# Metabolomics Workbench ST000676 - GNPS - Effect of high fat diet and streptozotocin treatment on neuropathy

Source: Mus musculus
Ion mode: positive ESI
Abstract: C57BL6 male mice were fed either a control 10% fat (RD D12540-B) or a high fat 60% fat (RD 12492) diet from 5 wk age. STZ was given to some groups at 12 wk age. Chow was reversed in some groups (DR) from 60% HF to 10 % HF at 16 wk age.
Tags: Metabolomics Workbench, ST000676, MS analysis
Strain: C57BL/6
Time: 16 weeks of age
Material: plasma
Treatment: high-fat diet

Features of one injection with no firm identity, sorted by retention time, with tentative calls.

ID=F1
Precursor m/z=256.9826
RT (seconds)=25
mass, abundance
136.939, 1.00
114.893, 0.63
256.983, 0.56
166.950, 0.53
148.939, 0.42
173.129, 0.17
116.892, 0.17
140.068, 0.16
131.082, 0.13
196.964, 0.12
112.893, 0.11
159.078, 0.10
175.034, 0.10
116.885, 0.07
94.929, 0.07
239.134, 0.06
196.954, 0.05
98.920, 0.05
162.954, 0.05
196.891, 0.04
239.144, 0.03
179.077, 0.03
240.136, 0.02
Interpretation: Likely inorganic or metal-containing ion. Estimated probability 0.80.

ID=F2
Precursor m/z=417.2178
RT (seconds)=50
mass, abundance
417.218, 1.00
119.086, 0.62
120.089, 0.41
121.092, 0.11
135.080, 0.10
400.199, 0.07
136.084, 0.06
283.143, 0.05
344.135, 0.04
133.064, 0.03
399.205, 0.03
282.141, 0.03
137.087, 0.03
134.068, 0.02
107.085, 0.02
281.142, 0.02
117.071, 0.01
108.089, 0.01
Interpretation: Ranked ion formulas (unconfirmed): C26H29N2O3+ 0.71. If right, neutral C26H28N2O3, [M+H]+. Assuming C26H29N2O3+: peaks explained: 399.205 C26H27N2O2+, 283.143 C17H19N2O2+, 135.080 C9H11O+, 133.064 C9H9O+, 119.086 C9H11+.

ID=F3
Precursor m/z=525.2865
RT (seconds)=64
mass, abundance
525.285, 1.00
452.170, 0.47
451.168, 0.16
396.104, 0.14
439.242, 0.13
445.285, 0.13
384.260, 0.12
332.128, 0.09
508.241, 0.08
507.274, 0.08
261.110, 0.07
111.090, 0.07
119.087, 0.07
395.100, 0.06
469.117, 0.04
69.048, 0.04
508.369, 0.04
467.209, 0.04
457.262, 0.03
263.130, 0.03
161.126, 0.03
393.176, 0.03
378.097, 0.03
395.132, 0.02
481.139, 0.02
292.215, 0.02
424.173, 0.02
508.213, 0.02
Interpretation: Precursor loses H2O to 507.274. By mass alone: 119.087 C9H11+.

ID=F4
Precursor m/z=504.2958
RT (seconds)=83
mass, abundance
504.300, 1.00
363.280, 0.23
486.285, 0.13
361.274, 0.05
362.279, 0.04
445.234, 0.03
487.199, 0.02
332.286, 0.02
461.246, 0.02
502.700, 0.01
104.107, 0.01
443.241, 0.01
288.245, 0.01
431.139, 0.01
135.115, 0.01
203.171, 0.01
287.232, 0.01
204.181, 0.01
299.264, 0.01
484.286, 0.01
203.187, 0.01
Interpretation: Precursor loses H2O to 486.285, C2H8NO4P to 363.280.

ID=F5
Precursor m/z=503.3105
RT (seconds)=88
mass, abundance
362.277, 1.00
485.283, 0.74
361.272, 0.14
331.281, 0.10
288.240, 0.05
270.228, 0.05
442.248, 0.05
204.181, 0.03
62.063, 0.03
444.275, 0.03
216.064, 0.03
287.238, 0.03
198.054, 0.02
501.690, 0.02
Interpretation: Best ion formula, uncertain: C26H48O7P+. Another ion of the same compound would help confirm this.

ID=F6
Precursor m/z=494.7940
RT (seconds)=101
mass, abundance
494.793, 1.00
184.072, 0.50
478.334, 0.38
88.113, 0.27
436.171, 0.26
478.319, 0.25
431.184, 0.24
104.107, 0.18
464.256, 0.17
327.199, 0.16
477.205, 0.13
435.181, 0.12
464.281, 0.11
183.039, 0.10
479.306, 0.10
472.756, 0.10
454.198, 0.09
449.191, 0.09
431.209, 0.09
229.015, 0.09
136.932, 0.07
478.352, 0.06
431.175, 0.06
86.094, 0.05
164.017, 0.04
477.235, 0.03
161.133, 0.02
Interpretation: By mass alone: 104.107 C5H14NO+, 88.113 C5H14N+.

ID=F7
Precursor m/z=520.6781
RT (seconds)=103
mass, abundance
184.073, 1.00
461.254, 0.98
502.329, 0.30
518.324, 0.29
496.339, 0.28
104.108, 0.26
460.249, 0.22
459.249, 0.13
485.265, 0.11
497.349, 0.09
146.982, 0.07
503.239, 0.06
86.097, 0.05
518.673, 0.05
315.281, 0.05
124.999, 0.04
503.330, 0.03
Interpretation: By mass alone: 104.108 C5H14NO+, 86.097 C5H12N+.

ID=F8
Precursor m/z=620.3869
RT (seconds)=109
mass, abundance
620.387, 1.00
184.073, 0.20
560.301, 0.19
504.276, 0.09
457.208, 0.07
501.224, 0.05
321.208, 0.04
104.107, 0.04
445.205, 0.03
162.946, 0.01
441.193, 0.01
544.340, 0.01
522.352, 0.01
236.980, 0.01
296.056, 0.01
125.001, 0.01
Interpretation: Best ion formula, uncertain: C31H59NO9P+. Likely class: Glycerophospholipids. Estimated probability 0.89.
Peak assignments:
104.107 C5H14NO+
184.073 C5H15NO4P+
321.208 C19H29O4+
504.276 C24H43NO8P+ loss of C7H16O
544.340 C28H51NO7P+ loss of C3H8O2
620.387 C31H59NO9P+ (precursor)

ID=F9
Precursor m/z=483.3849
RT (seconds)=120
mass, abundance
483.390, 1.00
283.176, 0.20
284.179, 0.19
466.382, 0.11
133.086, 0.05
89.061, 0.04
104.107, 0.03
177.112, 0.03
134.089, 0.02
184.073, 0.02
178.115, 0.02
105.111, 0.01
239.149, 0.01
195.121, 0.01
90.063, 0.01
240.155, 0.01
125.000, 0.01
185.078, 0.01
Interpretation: By mass alone: 104.107 C5H14NO+, 89.061 C4H9O2+.

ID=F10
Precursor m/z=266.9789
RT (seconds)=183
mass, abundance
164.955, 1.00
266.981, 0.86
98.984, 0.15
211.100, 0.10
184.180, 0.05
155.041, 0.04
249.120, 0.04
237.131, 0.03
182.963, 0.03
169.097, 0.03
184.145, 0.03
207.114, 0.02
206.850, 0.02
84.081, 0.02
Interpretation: Likely inorganic or metal-containing ion. Estimated probability 0.80.

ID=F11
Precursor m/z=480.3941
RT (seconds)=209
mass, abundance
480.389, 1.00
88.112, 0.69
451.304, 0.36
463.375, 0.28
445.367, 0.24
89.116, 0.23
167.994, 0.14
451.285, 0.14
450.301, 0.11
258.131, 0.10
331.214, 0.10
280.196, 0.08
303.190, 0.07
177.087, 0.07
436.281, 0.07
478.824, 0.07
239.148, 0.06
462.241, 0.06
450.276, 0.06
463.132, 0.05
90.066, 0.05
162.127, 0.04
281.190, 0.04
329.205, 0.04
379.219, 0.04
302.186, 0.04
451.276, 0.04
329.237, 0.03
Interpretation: By mass alone: 162.127 C11H16N+, 88.112 C5H14N+.

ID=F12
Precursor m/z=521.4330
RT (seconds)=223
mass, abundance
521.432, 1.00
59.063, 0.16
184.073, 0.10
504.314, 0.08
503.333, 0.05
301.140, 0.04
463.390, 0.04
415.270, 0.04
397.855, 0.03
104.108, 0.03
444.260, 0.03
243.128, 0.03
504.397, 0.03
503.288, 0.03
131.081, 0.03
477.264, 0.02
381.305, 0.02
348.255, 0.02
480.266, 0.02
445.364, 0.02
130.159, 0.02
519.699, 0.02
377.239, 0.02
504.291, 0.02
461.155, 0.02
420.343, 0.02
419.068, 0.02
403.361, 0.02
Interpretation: By mass alone: 131.081 C5H11N2O2+, 130.159 C8H20N+, 104.108 C5H14NO+.

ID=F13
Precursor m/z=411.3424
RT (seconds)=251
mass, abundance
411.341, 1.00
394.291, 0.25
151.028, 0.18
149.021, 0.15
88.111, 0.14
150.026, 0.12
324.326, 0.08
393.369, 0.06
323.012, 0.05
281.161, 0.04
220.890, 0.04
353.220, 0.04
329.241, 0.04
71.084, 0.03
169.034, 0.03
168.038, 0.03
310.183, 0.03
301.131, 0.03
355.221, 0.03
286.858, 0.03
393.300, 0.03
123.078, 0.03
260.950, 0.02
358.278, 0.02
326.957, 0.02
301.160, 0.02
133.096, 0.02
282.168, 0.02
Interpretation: By mass alone: 88.111 C5H14N+.

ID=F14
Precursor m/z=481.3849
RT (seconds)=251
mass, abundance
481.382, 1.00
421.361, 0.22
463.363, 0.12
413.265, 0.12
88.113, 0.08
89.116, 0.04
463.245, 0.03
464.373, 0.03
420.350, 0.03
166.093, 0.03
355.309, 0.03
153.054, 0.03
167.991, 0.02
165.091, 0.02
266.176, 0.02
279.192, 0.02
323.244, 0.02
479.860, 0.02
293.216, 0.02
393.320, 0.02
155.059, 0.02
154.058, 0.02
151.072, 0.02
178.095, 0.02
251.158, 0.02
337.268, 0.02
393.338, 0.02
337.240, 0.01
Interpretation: By mass alone: 88.113 C5H14N+.

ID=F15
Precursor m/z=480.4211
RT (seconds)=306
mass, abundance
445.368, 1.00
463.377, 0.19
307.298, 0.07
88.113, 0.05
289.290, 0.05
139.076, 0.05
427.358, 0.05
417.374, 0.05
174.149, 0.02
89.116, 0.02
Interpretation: Ranked ion formulas (unconfirmed): C33H54NO+ 0.62. If right, neutral C33H53NO, [M+H]+. Assuming C33H54NO+: fragment formulas: 307.298 C21H39O+, 289.290 C21H37+, 88.113 C5H14N+.

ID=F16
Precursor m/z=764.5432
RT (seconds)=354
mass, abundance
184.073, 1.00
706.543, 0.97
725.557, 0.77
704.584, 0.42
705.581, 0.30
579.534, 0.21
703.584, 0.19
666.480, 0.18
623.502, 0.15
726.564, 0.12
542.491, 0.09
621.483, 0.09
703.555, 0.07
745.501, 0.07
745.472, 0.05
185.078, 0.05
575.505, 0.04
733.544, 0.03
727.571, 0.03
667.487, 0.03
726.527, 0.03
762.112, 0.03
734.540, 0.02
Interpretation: Lipid PS 34:0 (C40H78NO10P, [M+H]+); chains and positions are not fixed.

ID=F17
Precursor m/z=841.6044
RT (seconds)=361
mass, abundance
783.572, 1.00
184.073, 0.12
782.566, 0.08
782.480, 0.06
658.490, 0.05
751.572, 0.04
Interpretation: Probably PC 38:5;O, C46H82NO9P, as [M+NH4]+. Estimated probability 0.78.
Peak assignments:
184.073 C5H15NO4P+
782.566 C44H81NO8P+ loss of C2H5NO
783.572 C44H82NO8P+•

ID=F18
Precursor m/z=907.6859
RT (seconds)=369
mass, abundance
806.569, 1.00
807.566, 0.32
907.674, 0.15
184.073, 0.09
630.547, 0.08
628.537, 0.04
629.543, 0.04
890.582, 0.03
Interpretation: A weak lead: Hex2Cer 36:1;O2, C48H91NO13, [M+NH4]+. Estimated probability 0.61.

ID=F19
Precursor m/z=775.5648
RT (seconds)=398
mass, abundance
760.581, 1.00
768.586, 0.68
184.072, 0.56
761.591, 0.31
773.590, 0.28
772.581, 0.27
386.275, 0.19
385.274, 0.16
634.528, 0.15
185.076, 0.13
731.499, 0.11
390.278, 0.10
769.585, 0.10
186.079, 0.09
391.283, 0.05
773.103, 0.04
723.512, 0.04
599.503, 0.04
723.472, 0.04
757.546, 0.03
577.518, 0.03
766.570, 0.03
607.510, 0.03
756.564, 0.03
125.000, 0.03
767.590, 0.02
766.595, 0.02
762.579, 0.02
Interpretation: Best ion formula, uncertain: C41H80N2O9P+.
